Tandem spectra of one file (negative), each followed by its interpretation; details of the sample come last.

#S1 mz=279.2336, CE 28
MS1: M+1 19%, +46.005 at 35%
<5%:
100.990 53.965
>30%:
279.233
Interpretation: Tentative composition C18H31O2-. This scan alone may not settle the call. Retention 290 s.

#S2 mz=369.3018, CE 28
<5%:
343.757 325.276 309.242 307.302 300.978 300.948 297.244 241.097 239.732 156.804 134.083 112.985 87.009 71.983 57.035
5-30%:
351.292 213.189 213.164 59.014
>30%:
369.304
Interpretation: Losses from the precursor: H2O to 351.292. By mass alone: 134.083 C5H12NO3-, 87.009 C3H3O3-, 59.014 C2H3O2-, 57.035 C3H5O-. The spectrum may be mixed. Retention 291 s.

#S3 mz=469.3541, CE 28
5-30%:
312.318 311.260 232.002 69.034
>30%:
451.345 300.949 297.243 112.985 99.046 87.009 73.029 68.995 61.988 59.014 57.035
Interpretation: Tentative composition C27H49O6-. Confidence 0.80. The spectrum may be mixed. Retention 291 s.
Fragment ions: 57.035: C3H5O-; 59.014: C2H3O2-; 73.029: C3H5O2-; 87.009: C3H3O3-; 99.046: C5H7O2-; 297.243: C18H33O3-; 311.260: C19H35O3-; 451.345: C27H47O5-

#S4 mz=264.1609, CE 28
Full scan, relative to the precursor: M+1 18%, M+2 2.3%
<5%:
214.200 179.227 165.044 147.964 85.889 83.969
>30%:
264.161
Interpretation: Tentative composition C15H22NO3-. Retention 292 s.

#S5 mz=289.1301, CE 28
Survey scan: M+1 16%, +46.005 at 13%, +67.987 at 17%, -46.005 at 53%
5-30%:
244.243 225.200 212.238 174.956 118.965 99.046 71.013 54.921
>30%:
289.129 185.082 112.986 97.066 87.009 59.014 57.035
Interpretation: Tentative composition C13H21O7-. This scan alone may not settle the call. Confidence 0.71. Retention 294 s.
Fragment ions: 57.035: C3H5O-; 59.014: C2H3O2-; 71.013: C3H3O2-; 87.009: C3H3O3-; 97.066: C6H9O-; 99.046: C5H7O2-; 185.082: C9H13O4-; 289.129: C13H21O7- (precursor)

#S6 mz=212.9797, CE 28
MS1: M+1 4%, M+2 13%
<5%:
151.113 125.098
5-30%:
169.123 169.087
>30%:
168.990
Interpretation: [M-H]- of C4HF7O2; probably PFBA, O=C(O)C(F)(F)C(F)(F)C(F)(F)F or a near isomer. Confidence 0.85. Retention 297 s.
Fragment ions: 168.990: C3F7-
Structure candidates for C4HF7O2 [M-H]-, most likely first: 49% PFBA, O=C(O)C(F)(F)C(F)(F)C(F)(F)F; 51% other

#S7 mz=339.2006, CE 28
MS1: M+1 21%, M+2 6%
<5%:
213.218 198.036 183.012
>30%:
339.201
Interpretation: Tentative composition C19H31O3S-. Confidence 0.67. Retention 297 s.
Fragment ions: 183.012: C8H7O3S-; 198.036: C9H10O3S-•; 339.201: C19H31O3S- (precursor)
Structure candidates for C19H32O3S [M-H]-, most likely first: 26% 4-tridecan-3-ylbenzenesulfonic acid, CCCCCCCCCCC(CC)c1ccc(S(=O)(=O)O)cc1; 3% 4-(6-methyldodecan-3-yl)benzenesulfonic acid, CCCCCCC(C)CCC(CC)c1ccc(S(=O)(=O)O)cc1; 3% 4-(5-methyldodecan-3-yl)benzenesulfonic acid, CCCCCCCC(C)CC(CC)c1ccc(S(=O)(=O)O)cc1; 68% other

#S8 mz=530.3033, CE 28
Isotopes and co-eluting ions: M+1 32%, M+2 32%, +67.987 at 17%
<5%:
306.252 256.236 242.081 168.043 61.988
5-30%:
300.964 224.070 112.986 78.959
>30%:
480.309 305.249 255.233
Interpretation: Probably LPC 16:0, C24H50NO7P, as [M+Cl]-. Confidence 0.86. Retention 298 s.
Fragment ions: 255.233: C16H31O2-

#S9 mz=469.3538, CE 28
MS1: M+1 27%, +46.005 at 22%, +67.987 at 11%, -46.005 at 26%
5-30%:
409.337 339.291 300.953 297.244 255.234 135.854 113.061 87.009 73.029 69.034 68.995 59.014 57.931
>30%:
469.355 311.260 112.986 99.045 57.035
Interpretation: Tentative composition C27H49O6-. Confidence 0.80. Retention 299 s.
Fragment ions: 57.035: C3H5O-; 59.014: C2H3O2-; 73.029: C3H5O2-; 87.009: C3H3O3-; 99.045: C5H7O2-; 113.061: C6H9O2-; 255.234: C16H31O2-; 297.244: C18H33O3-; 311.260: C19H35O3-; 339.291: C21H39O3-; 469.355: C27H49O6- (precursor)

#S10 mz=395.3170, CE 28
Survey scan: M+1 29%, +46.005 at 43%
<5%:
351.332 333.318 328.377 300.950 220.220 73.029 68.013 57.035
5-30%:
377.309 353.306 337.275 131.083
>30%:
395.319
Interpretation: The ion is C24H43O4-. Retention 300 s.

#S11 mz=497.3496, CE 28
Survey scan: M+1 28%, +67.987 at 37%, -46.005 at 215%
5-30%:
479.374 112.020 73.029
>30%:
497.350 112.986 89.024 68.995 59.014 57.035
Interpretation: The ion is C28H49O7-. Another ion of the same compound would help confirm this. Confidence 0.95. Retention 301 s.
Fragment ions: 57.035: C3H5O-; 59.014: C2H3O2-; 73.029: C3H5O2-; 89.024: C3H5O3-; 497.350: C28H49O7- (precursor)

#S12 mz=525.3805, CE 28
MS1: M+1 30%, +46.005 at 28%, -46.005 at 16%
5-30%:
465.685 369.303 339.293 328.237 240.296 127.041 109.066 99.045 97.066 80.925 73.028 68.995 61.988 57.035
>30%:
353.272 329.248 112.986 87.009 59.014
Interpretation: By mass alone: 127.041 C6H7O3-, 109.066 C7H9O-, 99.045 C5H7O2-, 97.066 C6H9O-, 87.009 C3H3O3-, 59.014 C2H3O2-, 57.035 C3H5O-. Retention 301 s.

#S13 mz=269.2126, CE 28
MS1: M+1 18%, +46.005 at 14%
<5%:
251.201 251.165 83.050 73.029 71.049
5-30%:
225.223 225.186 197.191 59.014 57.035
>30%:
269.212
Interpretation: [M-H]- of C16H30O3; a weak lead is 5-Oxohexadecanoic acid, CCCCCCCCCCCC(=O)CCCC(=O)O or something close to it. Class: Fatty Acyls. Confidence 0.64. Retention 303 s.
Fragment ions: 57.035: C3H5O-; 59.014: C2H3O2-; 73.029: C3H5O2-; 83.050: C5H7O-; 197.191: C13H25O-; 225.186: C14H25O2-; 225.223: C15H29O-; 269.212: C16H29O3- (precursor)
Structure candidates for C16H30O3 [M-H]-, most likely first: 64% 5-Oxohexadecanoic acid, CCCCCCCCCCCC(=O)CCCC(=O)O; 36% other

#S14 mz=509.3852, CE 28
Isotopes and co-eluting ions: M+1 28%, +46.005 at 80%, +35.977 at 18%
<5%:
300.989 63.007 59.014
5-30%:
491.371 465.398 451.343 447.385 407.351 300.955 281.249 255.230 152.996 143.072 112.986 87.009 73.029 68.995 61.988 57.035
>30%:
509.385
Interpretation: Tentative composition C30H53O6-. Retention 304 s.

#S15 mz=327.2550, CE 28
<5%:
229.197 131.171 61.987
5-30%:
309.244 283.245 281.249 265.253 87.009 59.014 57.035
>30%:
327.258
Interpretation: Losses from the precursor: H2O to 309.244, CH2O2 to 281.249. By mass alone: 87.009 C3H3O3-, 59.014 C2H3O2-, 57.035 C3H5O-. The spectrum may be mixed. Retention 305 s.

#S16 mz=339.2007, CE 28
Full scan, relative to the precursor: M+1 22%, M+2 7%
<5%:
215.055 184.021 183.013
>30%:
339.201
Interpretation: Tentative composition C19H31O3S-. Confidence 0.54. Retention 305 s.
Fragment ions: 183.013: C8H7O3S-; 184.021: C8H8O3S-•; 339.201: C19H31O3S- (precursor)

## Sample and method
Organism or sample type: Mus musculus
Mass spectrometer: Thermo Q Exactive HF hybrid Orbitrap
Medium: standard chow diet
Material: liver
Study: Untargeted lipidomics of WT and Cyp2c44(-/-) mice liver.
